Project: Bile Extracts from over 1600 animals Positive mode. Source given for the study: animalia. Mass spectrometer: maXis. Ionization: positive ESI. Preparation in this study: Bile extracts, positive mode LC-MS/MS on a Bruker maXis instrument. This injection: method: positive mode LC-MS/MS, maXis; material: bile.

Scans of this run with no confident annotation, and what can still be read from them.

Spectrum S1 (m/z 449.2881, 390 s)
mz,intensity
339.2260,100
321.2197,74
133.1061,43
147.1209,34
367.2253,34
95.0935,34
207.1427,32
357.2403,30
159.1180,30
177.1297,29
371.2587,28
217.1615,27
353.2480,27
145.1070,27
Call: Tentative composition C26H41O6+. Another ion of the same compound would help confirm this. Some main peaks are unassigned, so the spectrum may be mixed.

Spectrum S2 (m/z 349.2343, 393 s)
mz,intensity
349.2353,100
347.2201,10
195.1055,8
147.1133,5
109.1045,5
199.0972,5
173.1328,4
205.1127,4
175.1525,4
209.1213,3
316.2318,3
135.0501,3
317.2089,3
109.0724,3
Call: Tentative composition C21H33O4+. This scan alone may not settle the call.

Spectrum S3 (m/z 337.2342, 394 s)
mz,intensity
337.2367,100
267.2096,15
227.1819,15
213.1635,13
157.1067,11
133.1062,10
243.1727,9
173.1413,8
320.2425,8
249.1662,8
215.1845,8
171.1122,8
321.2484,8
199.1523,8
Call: Tentative composition C18H34NaO4+. Another ion of the same compound would help confirm this.

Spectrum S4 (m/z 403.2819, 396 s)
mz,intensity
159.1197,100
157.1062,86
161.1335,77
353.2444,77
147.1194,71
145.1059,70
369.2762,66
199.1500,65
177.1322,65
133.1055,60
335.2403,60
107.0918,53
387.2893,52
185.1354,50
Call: Likely formula C25H38O4 ([M+H]+, ion C25H39O4+). Some main peaks are unassigned, so the spectrum may be mixed.

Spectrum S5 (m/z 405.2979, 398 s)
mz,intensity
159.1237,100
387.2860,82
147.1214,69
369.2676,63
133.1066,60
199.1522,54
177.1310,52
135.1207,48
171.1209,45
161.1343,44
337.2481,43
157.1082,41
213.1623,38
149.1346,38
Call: The ion is C25H41O4+. Some main peaks are unassigned, so the spectrum may be mixed.

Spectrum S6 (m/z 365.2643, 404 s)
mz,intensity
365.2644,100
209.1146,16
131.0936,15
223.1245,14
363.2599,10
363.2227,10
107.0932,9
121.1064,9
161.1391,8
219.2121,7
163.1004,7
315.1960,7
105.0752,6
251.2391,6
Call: Tentative composition C20H38NaO4+. Another ion of the same compound would help confirm this.

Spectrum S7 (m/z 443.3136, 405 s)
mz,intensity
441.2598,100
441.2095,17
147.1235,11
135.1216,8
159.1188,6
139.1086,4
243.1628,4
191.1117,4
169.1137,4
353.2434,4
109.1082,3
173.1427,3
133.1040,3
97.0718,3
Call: Tentative composition C28H43O4+. This scan alone may not settle the call.

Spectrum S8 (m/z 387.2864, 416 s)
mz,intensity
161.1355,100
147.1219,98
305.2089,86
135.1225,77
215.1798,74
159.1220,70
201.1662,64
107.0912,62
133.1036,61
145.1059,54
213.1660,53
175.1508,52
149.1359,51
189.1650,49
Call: Tentative composition C25H39O3+. Some main peaks are unassigned, so the spectrum may be mixed.

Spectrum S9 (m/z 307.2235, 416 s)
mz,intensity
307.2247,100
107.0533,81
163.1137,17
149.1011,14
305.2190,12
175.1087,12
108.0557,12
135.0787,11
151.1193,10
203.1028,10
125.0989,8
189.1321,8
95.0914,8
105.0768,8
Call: Tentative composition C19H31O3+. This scan alone may not settle the call. Some main peaks are unassigned, so the spectrum may be mixed.

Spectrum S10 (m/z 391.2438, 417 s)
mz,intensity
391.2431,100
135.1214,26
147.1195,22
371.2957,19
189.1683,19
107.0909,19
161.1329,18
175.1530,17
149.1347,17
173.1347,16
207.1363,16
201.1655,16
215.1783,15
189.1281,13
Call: By mass alone: 161.1329 C12H17+.

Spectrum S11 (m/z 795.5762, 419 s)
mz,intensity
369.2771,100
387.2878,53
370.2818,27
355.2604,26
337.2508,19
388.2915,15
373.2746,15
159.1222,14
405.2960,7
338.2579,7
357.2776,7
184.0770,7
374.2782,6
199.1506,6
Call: Tentative composition C45H81NO8P+. The selected precursor is its M+1 isotope peak. Confidence 0.72.

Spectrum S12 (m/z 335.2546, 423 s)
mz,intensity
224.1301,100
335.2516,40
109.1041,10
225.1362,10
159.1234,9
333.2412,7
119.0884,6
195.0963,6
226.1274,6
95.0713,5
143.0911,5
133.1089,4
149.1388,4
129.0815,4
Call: Tentative composition C21H35O3+. This scan alone may not settle the call. Some main peaks are unassigned, so the spectrum may be mixed.

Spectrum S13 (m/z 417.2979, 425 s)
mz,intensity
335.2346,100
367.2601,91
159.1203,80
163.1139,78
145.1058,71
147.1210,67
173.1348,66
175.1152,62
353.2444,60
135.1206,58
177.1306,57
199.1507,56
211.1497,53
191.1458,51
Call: The ion is C26H41O4+. Some main peaks are unassigned, so the spectrum may be mixed.

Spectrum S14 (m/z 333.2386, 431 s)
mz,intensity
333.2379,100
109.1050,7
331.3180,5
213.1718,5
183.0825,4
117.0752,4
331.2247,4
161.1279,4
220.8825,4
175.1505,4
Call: Tentative composition C19H34NaO3+. Another ion of the same compound would help confirm this.

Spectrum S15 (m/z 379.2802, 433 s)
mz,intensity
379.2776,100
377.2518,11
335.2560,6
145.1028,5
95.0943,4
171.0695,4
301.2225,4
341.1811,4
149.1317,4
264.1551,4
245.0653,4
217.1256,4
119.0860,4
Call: The ion is C21H40NaO4+. Another ion of the same compound would help confirm this.

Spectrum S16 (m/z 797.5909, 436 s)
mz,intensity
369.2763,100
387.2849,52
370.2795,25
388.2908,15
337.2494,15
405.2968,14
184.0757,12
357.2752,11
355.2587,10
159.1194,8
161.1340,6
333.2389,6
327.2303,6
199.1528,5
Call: Tentative composition C49H81O8+. Class: Steroids and steroid derivatives. Confidence 0.80.
Peak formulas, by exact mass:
  405.2968: C25H41O4+
  387.2849: C25H39O3+
  369.2763: C25H37O2+
  357.2752: C24H37O2+
  337.2494: C24H33O+
  333.2389: C21H33O3+
  327.2303: C22H31O2+
Structure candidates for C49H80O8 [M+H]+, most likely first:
  CC(CCC(=O)OCOC(=O)CCC(C)C1CCC2C3C(O)CC4CC(O)CCC4(C)C3CCC12C)C1CCC2C3C(O)CC4CC(O)CCC4(C)C3CCC12C: 0.21
  CC(CCC(=O)OCOC(=O)CCC(C)C1CCC2C3CCC4CC(O)CCC4(C)C3CC(O)C12C)C1CCC2C3CCC4CC(O)CCC4(C)C3CC(O)C12C: 0.04
  none of these: 0.75

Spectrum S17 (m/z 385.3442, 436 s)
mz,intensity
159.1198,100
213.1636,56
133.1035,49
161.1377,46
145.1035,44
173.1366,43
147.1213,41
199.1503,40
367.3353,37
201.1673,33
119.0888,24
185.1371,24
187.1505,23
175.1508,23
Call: The ion is C27H45O+. Some main peaks are unassigned, so the spectrum may be mixed.

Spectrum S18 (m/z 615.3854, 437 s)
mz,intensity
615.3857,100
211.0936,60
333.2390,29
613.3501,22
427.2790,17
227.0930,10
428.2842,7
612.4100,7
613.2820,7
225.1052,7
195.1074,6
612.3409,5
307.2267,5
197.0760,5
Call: Tentative composition C34H56NaO8+. Confidence 0.53.
Peak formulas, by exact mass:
  615.3857: C34H56NaO8+ (precursor)
  427.2790: C25H40NaO4+
  227.0930: C11H15O5+
  211.0936: C9H16NaO4+

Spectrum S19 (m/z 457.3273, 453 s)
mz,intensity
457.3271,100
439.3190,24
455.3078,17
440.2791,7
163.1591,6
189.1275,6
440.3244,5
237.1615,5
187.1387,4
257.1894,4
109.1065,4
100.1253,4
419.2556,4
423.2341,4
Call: Tentative composition C27H46NaO4+. Another ion of the same compound would help confirm this.

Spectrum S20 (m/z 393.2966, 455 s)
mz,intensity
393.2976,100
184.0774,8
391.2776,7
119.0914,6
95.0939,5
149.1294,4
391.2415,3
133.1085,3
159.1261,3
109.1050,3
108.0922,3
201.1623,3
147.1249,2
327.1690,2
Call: Tentative composition C24H41O4+. This scan alone may not settle the call.

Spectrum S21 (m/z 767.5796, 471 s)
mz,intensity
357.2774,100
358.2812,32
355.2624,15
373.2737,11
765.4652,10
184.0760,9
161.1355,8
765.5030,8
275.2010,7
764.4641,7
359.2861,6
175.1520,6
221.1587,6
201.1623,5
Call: Likely formula C48H78O7 ([M+H]+, ion C48H79O7+). Confidence 0.71.
Peak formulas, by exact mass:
  373.2737: C24H37O3+
  357.2774: C24H37O2+
  355.2624: C24H35O2+
  275.2010: C18H27O2+
  201.1623: C15H21+
Structure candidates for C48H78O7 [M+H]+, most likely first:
  CC(CCC(=O)OC1CCC2(C)C(CCC3C2CC(O)C2(C)C(C(C)CCC(=O)O)CCC32)C1)C1CCC2C3CCC4CC(O)CCC4(C)C3CC(O)C12C: 0.11
  CC(CCC(=O)OC1CCC2(C)C(C1)CC(O)C1C2CCC2(C)C(C(C)CCC(=O)O)CCC12)C1CCC2C3C(O)CC4CC(O)CCC4(C)C3CCC12C: 0.05
  none of these: 0.84

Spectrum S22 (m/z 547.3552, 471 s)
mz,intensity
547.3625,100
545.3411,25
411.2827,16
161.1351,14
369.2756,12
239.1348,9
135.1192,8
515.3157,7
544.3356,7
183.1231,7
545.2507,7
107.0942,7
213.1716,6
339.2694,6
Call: The ion is C26H54NNaO7P+. The selected precursor is its M+1 isotope peak.

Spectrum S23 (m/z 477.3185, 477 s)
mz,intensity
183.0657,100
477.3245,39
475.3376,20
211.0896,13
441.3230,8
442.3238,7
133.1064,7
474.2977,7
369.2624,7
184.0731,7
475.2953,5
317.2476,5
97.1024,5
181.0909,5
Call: Likely formula C26H46O6 ([M+Na]+, ion C26H46NaO6+). This scan alone may not settle the call. Confidence 0.84.
Peak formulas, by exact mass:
  441.3230: C25H45O6+ (CHNa lost)
  183.0657: C9H11O4+
  97.1024: C7H13+

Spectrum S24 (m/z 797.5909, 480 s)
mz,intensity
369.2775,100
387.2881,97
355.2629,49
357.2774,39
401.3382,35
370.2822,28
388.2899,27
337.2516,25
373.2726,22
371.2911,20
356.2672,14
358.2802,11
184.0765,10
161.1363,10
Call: Tentative composition C49H81O8+. Confidence 0.70.
Peak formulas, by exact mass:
  401.3382: C27H45O2+
  387.2881: C25H39O3+
  373.2726: C24H37O3+
  371.2911: C25H39O2+
  369.2775: C25H37O2+
  357.2774: C24H37O2+
  355.2629: C24H35O2+
  337.2516: C24H33O+

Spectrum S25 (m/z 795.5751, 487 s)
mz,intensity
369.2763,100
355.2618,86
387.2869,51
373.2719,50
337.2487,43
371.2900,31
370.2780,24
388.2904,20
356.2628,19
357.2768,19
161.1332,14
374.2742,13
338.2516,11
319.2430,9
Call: Tentative composition C45H81NO8P+. The selected precursor is its M+1 isotope peak. Confidence 0.68.

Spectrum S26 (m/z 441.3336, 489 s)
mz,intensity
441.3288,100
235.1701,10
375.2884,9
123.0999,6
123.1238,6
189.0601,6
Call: Likely formula C27H46O3 ([M+Na]+, ion C27H46NaO3+). Class: Steroids and steroid derivatives. Another ion of the same compound would help confirm this. Confidence 0.88.
Peak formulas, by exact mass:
  441.3288: C27H46NaO3+ (precursor)
  235.1701: C15H23O2+

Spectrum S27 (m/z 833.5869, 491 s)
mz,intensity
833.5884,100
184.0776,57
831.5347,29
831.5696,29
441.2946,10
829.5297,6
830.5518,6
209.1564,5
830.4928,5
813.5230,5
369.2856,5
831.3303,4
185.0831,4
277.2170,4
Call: The ion is C48H83NO8P+. The selected precursor is its M+1 isotope peak.

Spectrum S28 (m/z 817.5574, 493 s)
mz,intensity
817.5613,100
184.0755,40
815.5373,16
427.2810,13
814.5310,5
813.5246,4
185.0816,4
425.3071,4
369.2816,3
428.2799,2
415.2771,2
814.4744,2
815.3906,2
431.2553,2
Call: Tentative composition C47H79NO8P+.

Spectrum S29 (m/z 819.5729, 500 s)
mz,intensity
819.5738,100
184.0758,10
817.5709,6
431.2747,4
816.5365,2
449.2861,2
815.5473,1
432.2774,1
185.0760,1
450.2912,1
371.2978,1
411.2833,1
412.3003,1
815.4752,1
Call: Tentative composition C45H82NNaO8P+. The selected precursor is its M+1 isotope peak. Confidence 0.78.
